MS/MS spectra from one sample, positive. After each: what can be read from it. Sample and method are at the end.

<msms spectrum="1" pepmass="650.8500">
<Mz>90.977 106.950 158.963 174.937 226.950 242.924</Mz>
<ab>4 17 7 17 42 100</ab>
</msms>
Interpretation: Likely inorganic or metal-containing ion. Estimated probability 0.80. It comes off at 2.6 min.

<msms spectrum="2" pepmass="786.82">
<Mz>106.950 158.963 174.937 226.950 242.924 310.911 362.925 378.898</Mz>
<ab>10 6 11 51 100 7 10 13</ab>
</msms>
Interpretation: Reads as salt cluster ion (C11H7O18F6Na9K+). Estimated probability 0.91. It comes off at 2.6 min.

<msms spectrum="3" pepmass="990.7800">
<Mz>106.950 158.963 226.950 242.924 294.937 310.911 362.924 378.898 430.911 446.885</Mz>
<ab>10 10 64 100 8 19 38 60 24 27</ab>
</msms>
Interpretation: Reads as salt cluster ion (C14H14O28Na14K+). This scan alone may not settle the call. Estimated probability 0.77. It comes off at 2.6 min.

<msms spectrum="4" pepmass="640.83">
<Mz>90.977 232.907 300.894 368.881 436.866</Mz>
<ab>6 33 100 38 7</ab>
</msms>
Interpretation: Likely inorganic or metal-containing ion. Estimated probability 0.80. It comes off at 2.6 min.

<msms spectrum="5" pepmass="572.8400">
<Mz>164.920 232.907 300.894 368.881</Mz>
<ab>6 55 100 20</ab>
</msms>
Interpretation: Likely inorganic or metal-containing ion. Estimated probability 0.80. It comes off at 2.6 min.

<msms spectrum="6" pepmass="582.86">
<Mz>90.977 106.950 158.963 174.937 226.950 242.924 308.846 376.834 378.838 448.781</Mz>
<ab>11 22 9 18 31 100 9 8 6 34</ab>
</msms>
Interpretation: Likely inorganic or metal-containing ion. Estimated probability 0.80. It comes off at 2.6 min.

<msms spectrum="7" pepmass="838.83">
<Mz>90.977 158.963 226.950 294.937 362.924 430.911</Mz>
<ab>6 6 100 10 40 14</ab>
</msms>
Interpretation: Reads as salt cluster ion (C9H8O17F12P2Na7+). Estimated probability 0.76. It comes off at 2.7 min.

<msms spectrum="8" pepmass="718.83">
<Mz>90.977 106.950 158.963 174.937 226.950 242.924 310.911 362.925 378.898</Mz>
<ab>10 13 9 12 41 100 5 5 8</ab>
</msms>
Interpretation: Reads as salt cluster ion (C10H10O20Na10K+). Estimated probability 0.83. It comes off at 2.7 min.

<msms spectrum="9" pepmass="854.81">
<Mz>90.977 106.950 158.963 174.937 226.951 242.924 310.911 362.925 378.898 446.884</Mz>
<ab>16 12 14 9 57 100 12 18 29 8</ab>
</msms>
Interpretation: Reads as salt cluster ion (C12H12O24Na12K+). Estimated probability 0.93. It comes off at 2.7 min.

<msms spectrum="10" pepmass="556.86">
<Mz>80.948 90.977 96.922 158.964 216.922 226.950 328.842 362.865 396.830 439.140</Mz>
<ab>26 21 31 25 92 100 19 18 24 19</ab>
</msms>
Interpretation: Likely inorganic or metal-containing ion. Estimated probability 0.65. It comes off at 2.8 min.

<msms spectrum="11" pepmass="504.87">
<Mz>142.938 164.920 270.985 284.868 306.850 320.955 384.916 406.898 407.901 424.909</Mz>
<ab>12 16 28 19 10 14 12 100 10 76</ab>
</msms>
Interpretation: Likely inorganic or metal-containing ion. Estimated probability 0.80. It comes off at 3.4 min.

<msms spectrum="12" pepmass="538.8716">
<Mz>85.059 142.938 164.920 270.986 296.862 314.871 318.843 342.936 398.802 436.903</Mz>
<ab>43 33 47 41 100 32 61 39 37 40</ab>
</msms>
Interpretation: Likely inorganic or metal-containing ion. Estimated probability 0.65. It comes off at 3.4 min.

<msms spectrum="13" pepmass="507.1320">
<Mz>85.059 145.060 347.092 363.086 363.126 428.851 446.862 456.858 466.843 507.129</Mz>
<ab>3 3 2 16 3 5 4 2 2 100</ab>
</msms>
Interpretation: By mass alone: 145.060 C5H9N2O3+. No confident formula. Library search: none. It comes off at 3.9 min.

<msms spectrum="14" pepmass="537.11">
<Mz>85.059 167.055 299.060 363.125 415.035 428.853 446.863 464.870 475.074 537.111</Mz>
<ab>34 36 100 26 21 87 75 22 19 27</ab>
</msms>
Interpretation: No confident formula. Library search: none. It comes off at 3.9 min.

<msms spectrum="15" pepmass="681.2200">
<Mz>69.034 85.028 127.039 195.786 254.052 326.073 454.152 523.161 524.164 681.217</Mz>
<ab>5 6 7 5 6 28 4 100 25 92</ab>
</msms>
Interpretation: By mass alone: 127.039 C6H7O3+, 85.028 C4H5O2+. No confident formula. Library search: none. It comes off at 3.9 min.

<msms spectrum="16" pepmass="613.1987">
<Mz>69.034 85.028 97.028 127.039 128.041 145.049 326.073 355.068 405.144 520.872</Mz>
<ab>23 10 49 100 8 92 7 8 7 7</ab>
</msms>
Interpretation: By mass alone: 127.039 C6H7O3+, 97.028 C5H5O2+, 85.028 C4H5O2+, 69.034 C4H5O+. No confident formula. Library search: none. It comes off at 3.9 min.

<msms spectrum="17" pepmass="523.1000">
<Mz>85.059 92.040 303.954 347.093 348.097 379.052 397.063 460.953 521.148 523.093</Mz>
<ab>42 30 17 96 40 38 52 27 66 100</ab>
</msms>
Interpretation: No confident formula. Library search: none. It comes off at 3.9 min.

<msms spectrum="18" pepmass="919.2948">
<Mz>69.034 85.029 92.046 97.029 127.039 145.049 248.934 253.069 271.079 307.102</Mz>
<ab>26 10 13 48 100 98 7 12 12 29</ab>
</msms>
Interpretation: By mass alone: 127.039 C6H7O3+, 97.029 C5H5O2+, 85.029 C4H5O2+, 69.034 C4H5O+. No confident formula. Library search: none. It comes off at 4.0 min.

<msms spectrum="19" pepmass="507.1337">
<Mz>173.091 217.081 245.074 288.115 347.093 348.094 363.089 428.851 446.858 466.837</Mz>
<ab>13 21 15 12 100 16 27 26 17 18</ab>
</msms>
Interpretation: No confident formula. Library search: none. It comes off at 4.0 min.

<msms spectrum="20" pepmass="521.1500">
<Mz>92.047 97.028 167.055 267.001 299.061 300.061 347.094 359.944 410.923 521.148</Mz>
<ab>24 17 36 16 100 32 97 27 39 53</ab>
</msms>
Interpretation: By mass alone: 97.028 C5H5O2+. No confident formula. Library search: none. It comes off at 4.0 min.

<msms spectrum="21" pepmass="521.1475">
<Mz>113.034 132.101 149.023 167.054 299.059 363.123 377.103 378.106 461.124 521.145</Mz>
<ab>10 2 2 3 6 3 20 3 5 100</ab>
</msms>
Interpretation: By mass alone: 113.034 C4H5N2O2+. No confident formula. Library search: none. It comes off at 4.1 min.

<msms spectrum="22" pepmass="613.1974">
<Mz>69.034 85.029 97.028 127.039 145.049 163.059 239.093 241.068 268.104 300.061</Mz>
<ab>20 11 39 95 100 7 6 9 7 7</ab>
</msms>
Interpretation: By mass alone: 97.028 C5H5O2+, 85.029 C4H5O2+, 69.034 C4H5O+. No confident formula. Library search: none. It comes off at 4.2 min.

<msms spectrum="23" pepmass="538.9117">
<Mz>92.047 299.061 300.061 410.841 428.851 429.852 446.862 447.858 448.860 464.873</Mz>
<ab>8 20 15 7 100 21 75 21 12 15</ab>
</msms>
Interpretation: Likely inorganic or metal-containing ion. Estimated probability 0.80. It comes off at 4.3 min.

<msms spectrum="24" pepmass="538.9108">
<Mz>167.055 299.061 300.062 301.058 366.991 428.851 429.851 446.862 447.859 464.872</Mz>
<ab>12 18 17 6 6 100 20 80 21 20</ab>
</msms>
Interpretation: Likely inorganic or metal-containing ion. Estimated probability 0.80. It comes off at 4.4 min.

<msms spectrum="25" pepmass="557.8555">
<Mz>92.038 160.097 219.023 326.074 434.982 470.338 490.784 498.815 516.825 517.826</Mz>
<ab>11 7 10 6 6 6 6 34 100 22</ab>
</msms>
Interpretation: Likely inorganic or metal-containing ion. Estimated probability 0.80. It comes off at 4.4 min.

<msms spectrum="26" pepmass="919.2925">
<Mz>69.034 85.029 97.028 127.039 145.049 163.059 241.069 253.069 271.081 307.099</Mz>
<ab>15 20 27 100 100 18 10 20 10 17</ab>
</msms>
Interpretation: By mass alone: 97.028 C5H5O2+, 85.029 C4H5O2+, 69.034 C4H5O+. No confident formula. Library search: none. It comes off at 4.4 min.

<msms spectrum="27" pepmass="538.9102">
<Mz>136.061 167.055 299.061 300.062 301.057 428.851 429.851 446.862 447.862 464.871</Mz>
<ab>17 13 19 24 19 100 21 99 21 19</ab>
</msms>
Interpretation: Likely inorganic or metal-containing ion. Estimated probability 0.80. It comes off at 4.5 min.

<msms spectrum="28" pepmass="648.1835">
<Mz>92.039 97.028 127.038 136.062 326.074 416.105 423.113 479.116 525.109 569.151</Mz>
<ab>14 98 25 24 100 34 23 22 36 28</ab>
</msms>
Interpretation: By mass alone: 136.062 C5H6N5+, 97.028 C5H5O2+. Commonly read as 136.062 (protonated adenine), though other structures fit. No confident formula. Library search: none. It comes off at 4.6 min.

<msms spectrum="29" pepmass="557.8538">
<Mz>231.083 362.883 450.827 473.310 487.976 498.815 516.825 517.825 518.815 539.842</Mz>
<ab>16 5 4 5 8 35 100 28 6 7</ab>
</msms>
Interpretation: Likely inorganic or metal-containing ion. Estimated probability 0.80. It comes off at 4.6 min.

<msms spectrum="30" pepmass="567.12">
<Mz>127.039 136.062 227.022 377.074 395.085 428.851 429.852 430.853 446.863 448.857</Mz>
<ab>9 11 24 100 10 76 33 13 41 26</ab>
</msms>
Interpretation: By mass alone: 127.039 C6H7O3+. No confident formula. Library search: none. It comes off at 4.6 min.

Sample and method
Organism: Nostoc punctiforme
Acquired on: Q Exactive
Preparation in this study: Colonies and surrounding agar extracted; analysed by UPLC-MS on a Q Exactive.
Sample: extract: agar surrounding colonies; strain: ATCC 29133 (PCC 73102); genotype: pks2 knockout
Dataset: Nostoc punctiforme ATCC 29133
